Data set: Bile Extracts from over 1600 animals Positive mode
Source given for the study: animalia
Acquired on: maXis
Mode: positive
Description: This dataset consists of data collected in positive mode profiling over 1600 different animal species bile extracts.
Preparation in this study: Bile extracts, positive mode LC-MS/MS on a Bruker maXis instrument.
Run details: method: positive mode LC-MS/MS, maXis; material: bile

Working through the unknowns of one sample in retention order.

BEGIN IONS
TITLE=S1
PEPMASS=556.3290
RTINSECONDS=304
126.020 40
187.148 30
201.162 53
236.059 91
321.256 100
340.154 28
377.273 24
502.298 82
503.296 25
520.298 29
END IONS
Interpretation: Neutral losses: 3 H2O to 502.298. Likely formula C29H49NO7S ([M+H]+, ion C29H50NO7S+). Class: Steroids and steroid derivatives. Estimated probability 0.81.
Structure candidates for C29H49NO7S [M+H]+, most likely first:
- CC(C(=O)CCC(C)C1CCC2C3C(O)CC4CC(O)CCC4(C)C3CCC12C)C(=O)NCCS(=O)(=O)O (in silico) 0.23
- something else 0.77

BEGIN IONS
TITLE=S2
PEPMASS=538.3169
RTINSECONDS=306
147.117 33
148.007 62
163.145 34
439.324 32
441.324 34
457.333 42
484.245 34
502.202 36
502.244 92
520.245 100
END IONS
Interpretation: Ion formula probably C29H48NO6S+. This scan alone may not settle the call.

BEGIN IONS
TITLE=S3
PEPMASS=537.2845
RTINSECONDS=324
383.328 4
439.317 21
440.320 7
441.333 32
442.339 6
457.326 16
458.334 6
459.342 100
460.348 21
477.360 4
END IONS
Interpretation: Likely formula C27H46O7S ([M+Na]+, ion C27H46NaO7S+). Some main peaks are unassigned, so the spectrum may be mixed.

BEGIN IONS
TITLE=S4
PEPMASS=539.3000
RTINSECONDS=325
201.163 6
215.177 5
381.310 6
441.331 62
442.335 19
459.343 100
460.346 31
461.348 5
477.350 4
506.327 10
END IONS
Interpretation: Neutral losses: SO3 to 459.343. Likely formula C27H48O7S ([M+Na]+, ion C27H48NaO7S+). Class: Steroids and steroid derivatives. Estimated probability 0.85.

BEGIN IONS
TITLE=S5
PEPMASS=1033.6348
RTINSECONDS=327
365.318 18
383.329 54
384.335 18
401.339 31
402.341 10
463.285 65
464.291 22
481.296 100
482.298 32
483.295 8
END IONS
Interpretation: Ion formula probably C54H97O14S2+. Class: Steroids and steroid derivatives. Estimated probability 0.83.

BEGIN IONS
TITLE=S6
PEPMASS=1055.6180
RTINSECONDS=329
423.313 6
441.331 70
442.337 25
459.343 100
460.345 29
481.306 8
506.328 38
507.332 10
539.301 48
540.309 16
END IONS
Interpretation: Ion formula probably C54H96NaO14S2+. Estimated probability 0.65.

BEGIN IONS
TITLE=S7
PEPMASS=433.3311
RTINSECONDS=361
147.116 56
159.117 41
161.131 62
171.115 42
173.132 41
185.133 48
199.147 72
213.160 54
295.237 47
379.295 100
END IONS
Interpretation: Composition C27H45O4+; not identified further. Class: Steroids and steroid derivatives. Estimated probability 1.00.

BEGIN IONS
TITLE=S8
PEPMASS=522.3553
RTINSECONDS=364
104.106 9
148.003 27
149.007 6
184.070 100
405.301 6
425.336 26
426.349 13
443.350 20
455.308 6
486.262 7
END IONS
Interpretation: Composition C26H53NO7P+; not identified further.

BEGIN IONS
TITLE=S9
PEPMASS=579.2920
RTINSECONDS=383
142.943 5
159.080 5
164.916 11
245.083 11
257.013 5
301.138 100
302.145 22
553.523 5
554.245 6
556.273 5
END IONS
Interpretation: Ion formula probably C32H44NaO8+. This scan alone may not settle the call. Estimated probability 0.75.

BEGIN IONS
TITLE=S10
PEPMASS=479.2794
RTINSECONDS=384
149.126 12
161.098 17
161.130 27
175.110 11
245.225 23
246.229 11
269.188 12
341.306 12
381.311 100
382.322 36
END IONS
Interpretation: No confident formula. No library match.

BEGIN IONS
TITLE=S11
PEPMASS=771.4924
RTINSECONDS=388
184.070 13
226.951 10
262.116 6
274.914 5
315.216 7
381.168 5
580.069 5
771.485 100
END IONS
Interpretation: A weak lead: PS 34:5, C40H68NO10P, [M+NH4]+. Estimated probability 0.68.

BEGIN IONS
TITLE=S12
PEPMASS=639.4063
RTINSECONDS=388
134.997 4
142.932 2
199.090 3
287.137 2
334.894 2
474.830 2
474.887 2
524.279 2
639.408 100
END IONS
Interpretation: Ion formula probably C33H60NaO10+. This scan alone may not settle the call.

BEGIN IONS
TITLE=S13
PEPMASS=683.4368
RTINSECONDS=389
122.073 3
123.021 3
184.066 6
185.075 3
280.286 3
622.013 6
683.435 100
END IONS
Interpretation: Composition C35H64NaO11+; not identified further. This ion alone may not settle the call.

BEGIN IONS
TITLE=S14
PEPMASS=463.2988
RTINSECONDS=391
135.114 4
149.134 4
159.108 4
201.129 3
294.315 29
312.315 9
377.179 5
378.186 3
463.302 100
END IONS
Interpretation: Composition C25H44NaO6+; not identified further. This ion alone may not settle the call.

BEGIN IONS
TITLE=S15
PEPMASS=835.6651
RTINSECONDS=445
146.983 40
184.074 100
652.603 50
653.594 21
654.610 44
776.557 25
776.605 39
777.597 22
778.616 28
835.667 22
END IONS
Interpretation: Likely formula C49H91N2O6P ([M+H]+, ion C49H92N2O6P+). Class: Sphingolipids. Estimated probability 0.76.

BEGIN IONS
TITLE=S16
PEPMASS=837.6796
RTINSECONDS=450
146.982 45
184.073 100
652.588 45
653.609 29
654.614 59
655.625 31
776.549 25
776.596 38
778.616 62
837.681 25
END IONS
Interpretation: Ion formula probably C47H95N2NaO6P+. Class: Sphingolipids. Estimated probability 0.61.

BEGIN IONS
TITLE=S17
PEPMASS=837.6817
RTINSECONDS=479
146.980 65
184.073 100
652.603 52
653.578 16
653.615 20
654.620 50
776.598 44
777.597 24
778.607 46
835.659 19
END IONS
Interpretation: Neutral losses: C3H9N to 778.607. Likely the lipid SM 44:4;O2 (C49H93N2O6P, [M+H]+). This scan alone may not settle the call. Estimated probability 0.71.

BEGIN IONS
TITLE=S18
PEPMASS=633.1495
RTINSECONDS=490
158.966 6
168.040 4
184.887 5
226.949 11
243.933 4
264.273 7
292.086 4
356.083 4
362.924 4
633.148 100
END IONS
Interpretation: Reads as siloxane background ion. This scan alone may not settle the call. Estimated probability 0.93.

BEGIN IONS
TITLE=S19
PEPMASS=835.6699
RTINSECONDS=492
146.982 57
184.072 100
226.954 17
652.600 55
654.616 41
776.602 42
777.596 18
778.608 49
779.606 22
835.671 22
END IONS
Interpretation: Neutral losses: C4H8 to 779.606, C3H9N to 776.602. Ion formula probably C47H93N2NaO6P+. Estimated probability 0.60.

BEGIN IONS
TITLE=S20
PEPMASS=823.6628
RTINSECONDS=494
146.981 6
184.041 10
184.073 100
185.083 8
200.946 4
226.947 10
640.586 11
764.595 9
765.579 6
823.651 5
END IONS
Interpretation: Likely the lipid SM 43:4;O2 (C48H91N2O6P, [M+H]+). This scan alone may not settle the call. Estimated probability 0.80.

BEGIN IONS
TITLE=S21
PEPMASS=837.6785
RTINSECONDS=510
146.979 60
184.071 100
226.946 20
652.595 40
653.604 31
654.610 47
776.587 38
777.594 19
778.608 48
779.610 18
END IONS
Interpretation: Neutral losses: C3H9N to 778.608. Ion formula probably C47H95N2NaO6P+. Estimated probability 0.60.

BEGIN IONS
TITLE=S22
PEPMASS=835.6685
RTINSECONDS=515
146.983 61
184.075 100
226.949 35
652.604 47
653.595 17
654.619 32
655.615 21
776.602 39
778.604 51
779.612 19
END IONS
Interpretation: Neutral losses: C4H8 to 779.612, C3H9N to 776.602. Ion formula probably C47H93N2NaO6P+. This scan alone may not settle the call. Estimated probability 0.81.

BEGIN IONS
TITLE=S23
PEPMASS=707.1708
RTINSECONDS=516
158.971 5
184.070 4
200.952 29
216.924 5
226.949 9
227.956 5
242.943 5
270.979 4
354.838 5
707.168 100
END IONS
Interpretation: Reads as siloxane background ion. This scan alone may not settle the call. Estimated probability 0.93.

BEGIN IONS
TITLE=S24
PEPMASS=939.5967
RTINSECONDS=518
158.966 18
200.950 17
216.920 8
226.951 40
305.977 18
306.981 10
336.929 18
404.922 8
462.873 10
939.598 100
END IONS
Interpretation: Ion formula probably C51H88O13P+. This scan alone may not settle the call.

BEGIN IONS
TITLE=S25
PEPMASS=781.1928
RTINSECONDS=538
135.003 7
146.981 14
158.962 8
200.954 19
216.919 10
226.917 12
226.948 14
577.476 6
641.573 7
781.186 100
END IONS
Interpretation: Reads as siloxane background ion. This scan alone may not settle the call. Estimated probability 0.93.

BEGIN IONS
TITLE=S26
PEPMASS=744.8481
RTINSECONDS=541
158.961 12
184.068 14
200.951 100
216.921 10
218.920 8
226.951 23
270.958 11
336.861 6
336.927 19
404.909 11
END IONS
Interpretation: Probably not a sample metabolite as such: salt cluster ion, C8H13O22PNa11+. Estimated probability 0.62.

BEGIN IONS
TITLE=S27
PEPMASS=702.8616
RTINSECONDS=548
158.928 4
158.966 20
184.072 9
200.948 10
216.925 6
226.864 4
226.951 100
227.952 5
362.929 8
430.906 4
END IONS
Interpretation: Probably not a sample metabolite as such: salt cluster ion, C10O10F15Na6+. Estimated probability 0.64.

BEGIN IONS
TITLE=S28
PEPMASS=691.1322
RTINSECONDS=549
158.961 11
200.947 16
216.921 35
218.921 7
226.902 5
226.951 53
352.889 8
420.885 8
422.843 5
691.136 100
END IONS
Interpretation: Reads as inorganic or metal-containing ion. Estimated probability 0.80.

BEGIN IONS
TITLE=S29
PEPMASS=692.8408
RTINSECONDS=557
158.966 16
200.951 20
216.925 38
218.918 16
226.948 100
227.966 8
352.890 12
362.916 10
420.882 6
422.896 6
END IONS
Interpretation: Reads as inorganic or metal-containing ion. Estimated probability 0.80.

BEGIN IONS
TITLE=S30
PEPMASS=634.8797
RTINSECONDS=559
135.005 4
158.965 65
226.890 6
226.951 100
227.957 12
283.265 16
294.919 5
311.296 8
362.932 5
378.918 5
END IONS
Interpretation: Reads as inorganic or metal-containing ion. Estimated probability 0.80.

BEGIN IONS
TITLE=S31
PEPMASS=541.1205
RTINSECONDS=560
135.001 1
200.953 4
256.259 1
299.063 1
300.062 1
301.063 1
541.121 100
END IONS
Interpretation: Reads as siloxane background ion. This scan alone may not settle the call. Estimated probability 0.93.

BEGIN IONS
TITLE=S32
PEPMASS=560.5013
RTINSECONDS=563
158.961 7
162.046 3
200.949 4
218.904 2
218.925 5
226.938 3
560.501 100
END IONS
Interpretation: Reads as inorganic or metal-containing ion. This scan alone may not settle the call. Estimated probability 0.78.

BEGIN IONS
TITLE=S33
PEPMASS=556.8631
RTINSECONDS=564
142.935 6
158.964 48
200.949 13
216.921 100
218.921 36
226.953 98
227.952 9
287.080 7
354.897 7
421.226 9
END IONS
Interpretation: Reads as inorganic or metal-containing ion. Estimated probability 0.80.

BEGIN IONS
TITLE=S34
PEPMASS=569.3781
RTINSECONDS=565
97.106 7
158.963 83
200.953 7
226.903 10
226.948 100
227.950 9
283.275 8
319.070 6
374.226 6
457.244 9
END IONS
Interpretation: Composition C33H54NaO6+; not identified further. This ion alone may not settle the call. Some main peaks are unassigned, so the spectrum may be mixed.
